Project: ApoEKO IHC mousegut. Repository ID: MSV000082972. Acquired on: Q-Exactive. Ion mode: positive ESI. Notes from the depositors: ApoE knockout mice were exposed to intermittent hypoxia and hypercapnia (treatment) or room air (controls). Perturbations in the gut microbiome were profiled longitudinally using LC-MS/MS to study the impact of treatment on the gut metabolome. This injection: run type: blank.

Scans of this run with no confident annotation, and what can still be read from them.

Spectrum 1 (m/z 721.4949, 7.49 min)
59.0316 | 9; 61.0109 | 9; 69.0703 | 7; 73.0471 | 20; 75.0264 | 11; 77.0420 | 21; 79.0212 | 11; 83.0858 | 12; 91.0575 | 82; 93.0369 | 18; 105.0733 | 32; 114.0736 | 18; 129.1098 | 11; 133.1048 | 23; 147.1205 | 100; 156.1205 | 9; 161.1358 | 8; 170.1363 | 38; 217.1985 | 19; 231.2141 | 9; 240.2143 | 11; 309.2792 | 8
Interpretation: No annotation.

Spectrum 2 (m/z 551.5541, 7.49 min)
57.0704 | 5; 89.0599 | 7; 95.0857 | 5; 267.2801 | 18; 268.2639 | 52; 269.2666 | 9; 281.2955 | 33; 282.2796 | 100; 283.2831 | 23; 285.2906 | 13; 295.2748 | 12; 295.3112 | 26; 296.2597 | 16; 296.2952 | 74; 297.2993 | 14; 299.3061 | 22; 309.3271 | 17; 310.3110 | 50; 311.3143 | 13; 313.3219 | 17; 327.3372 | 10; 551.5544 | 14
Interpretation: [M+H]+ of C35H70N2O2; a weak lead is N-[2-(hexadecanoylamino)ethyl]heptadecanamide, CCCCCCCCCCCCCCCCC(=O)NCCNC(=O)CCCCCCCCCCCCCCC or something close to it. Estimated probability 0.54.
Peak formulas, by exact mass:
- m/z 57.0704 C4H9+
- m/z 95.0857 C7H11+
- m/z 267.2801 C17H35N2+
- m/z 268.2639 C17H34NO+
- m/z 281.2955 C18H37N2+
- m/z 282.2796 C18H36NO+
- m/z 285.2906 C17H37N2O+
- m/z 295.2748 C18H35N2O+
- m/z 295.3112 C19H39N2+
- m/z 296.2597 C18H34NO2+
- m/z 296.2952 C19H38NO+
- m/z 299.3061 C18H39N2O+
- m/z 309.3271 C20H41N2+
- m/z 310.3110 C20H40NO+
- m/z 313.3219 C19H41N2O+
- m/z 327.3372 C20H43N2O+
- m/z 551.5544 precursor
Chance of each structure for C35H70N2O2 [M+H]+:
- N-[2-(hexadecanoylamino)ethyl]heptadecanamide, CCCCCCCCCCCCCCCCC(=O)NCCNC(=O)CCCCCCCCCCCCCCC 54%
- N-[3-(hexadecanoylamino)propyl]hexadecanamide, CCCCCCCCCCCCCCCC(=O)NCCCNC(=O)CCCCCCCCCCCCCCC 8%
- something else 38%

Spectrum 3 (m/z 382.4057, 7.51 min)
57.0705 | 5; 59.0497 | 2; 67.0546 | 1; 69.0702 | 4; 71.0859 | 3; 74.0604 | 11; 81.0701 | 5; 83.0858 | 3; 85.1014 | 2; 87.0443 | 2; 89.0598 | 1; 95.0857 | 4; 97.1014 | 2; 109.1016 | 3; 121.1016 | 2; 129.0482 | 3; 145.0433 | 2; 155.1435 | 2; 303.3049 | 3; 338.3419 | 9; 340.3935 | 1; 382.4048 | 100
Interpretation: Likely formula C25H51NO ([M+H]+, ion C25H52NO+). Estimated probability 0.77.
Peak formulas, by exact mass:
- m/z 57.0705 C4H9+
- m/z 59.0497 C3H7O+
- m/z 67.0546 C5H7+
- m/z 69.0702 C5H9+
- m/z 71.0859 C5H11+
- m/z 74.0604 C3H8NO+
- m/z 81.0701 C6H9+
- m/z 83.0858 C6H11+
- m/z 85.1014 C6H13+
- m/z 95.0857 C7H11+
- m/z 97.1014 C7H13+
- m/z 109.1016 C8H13+
- m/z 121.1016 C9H13+
- m/z 155.1435 C10H19O+
- m/z 338.3419 C22H44NO+
- m/z 382.4048 precursor

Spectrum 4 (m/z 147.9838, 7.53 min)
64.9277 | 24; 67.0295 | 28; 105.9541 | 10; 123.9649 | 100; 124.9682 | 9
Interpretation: Reads as inorganic or metal-containing ion. Estimated probability 0.80.

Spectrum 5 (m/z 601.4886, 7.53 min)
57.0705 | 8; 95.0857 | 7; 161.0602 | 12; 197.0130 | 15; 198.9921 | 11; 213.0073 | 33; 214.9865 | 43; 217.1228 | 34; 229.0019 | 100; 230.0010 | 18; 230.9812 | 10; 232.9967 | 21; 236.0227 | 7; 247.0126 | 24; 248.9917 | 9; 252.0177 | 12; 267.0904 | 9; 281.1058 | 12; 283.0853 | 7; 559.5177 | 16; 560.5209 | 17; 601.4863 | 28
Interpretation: Unassigned.

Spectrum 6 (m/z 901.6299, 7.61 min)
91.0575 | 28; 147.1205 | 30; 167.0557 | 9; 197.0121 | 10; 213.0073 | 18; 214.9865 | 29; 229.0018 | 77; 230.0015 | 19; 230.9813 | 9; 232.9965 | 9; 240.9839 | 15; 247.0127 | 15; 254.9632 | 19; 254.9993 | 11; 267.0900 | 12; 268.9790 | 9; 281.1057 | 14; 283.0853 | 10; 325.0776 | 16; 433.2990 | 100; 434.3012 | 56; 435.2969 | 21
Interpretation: Not annotated.

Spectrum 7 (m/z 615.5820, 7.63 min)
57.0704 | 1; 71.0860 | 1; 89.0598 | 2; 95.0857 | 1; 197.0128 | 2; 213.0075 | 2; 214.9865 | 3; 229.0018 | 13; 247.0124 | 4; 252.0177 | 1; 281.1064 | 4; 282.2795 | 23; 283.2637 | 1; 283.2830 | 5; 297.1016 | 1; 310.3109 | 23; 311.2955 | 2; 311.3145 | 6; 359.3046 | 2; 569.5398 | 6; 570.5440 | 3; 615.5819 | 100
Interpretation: [M+Na]+ of C38H76N2O2; a weak lead is CCCCCCCCCCCCCCCCCC(=O)NCCNC(=O)CCCCCCCCCCCCCCCCC or something close to it. This ion alone may not settle the call. Estimated probability 0.65.
Peak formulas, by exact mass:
- m/z 57.0704 C4H9+
- m/z 71.0860 C5H11+
- m/z 95.0857 C7H11+
- m/z 282.2795 C18H36NO+
- m/z 283.2637 C18H35O2+
- m/z 310.3109 C20H40NO+
- m/z 311.2955 C20H39O2+
- m/z 359.3046 C21H40N2NaO+
- m/z 569.5398 C36H70N2NaO+
- m/z 615.5819 precursor

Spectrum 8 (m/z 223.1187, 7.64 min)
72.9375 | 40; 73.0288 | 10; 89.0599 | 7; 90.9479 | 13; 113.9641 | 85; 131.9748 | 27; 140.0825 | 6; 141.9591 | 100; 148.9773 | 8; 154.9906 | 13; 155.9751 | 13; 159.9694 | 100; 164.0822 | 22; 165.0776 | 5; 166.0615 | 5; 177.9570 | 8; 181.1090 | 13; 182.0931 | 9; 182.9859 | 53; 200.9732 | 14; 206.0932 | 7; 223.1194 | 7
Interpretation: Ion formula probably C9H19O6+. Much of the strong signal is not assigned to this ion.
